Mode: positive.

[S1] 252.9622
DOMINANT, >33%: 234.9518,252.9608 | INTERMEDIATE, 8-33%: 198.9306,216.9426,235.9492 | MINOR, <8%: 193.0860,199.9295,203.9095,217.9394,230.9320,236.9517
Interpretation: Reads as inorganic or metal-containing ion. Estimated probability 0.80. Elutes at 0.9 min.

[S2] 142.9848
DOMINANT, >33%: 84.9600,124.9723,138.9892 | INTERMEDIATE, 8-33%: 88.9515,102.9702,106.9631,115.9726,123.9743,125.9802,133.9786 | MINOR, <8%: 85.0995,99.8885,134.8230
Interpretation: Reads as inorganic or metal-containing ion. Estimated probability 0.80. Elutes at 1.2 min.

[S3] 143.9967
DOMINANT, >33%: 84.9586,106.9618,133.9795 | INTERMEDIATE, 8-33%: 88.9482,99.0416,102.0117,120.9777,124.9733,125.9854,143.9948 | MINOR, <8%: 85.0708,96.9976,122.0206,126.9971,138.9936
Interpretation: Reads as inorganic or metal-containing ion. Estimated probability 0.80. Elutes at 1.6 min.

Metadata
Source: Homo sapiens
Acquired on: maXis
Sample metadata: extract: ethanol-water 1:1; clinical group: healthy; method: C18 reverse phase, ESI positive, maXis; material: facial skin swab
Dataset: Shiseido skin samples
MassIVE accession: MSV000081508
